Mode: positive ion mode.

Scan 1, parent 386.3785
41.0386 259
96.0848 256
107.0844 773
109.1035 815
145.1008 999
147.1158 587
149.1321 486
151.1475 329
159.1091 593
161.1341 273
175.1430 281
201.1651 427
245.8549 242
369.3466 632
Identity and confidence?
Ion formula C27H48N+; adduct and structure open. Much of the strong signal is not assigned to this ion. It comes off at 710 s.

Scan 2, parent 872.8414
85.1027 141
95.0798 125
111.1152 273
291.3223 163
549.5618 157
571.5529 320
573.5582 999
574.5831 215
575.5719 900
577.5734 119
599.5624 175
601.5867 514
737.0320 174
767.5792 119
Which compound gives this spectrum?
Tentative composition C57H110NO4+. Another ion of the same compound would help confirm this. It comes off at 711 s.

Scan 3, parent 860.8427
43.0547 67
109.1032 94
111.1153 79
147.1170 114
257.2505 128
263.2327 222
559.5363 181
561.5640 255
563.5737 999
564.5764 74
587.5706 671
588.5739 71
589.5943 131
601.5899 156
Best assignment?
Low-mass fragments fit 147.1170 C11H15+, 43.0547 C3H7+. No formula scored well. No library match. It comes off at 716 s.

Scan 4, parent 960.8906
67.0537 153 C5H7+
158.9584 82
263.2354 74 C18H31O+
461.2531 76
575.5153 213
576.4934 156
603.5426 672
659.6125 821
661.6030 186 C42H79NO4+•
663.6201 999
673.4789 62
687.6201 258 C44H81NO4+•
688.6193 78
925.7753 118
Which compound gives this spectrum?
Ion formula C61H118NO6+; adduct and structure open. Class: Glycerolipids. This scan alone may not settle the call. It comes off at 716 s.

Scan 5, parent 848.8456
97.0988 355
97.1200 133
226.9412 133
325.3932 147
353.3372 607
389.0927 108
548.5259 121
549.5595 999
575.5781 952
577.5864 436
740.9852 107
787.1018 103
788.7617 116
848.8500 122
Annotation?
Tentative composition C55H110NO4+. It comes off at 720 s.

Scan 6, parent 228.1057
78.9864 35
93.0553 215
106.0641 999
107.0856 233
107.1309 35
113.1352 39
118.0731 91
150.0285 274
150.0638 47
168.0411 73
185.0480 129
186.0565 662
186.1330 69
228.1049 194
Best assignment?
Ion formula C11H18NO2S+; adduct and structure open. This scan alone may not settle the call. It comes off at 720 s.

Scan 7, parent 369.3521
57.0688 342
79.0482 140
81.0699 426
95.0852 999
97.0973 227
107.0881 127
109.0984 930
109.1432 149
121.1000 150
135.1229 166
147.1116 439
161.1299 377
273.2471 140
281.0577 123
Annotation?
Ion formula C27H45+; adduct and structure open. Much of the strong signal is not assigned to this ion. It comes off at 722 s.

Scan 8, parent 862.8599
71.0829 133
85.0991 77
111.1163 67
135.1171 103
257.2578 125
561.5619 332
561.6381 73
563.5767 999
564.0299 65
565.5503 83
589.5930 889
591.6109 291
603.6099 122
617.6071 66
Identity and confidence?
Low-mass fragments fit 135.1171 C10H15+, 111.1163 C8H15+. No formula scored well. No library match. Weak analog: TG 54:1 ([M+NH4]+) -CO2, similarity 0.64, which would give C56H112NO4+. It comes off at 722 s.

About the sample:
Organism: Canis lupus familiaris
Study design: Primary metabolites were profiled in dog gastrointestinal tract contents from four sites: duodenum, ileum, colon and rectum. Samples came from six dogs euthanized for unrelated reasons.
Sample metadata: material: duodenum contents (pooled); method: LC-QTOF CSH column, positive mode, MS/MS
Data set: Metabolomics Workbench ST000328 - GNPS - Primary metabolites at different points along dog gastrointestinal tract (CSH chromatography)
Repository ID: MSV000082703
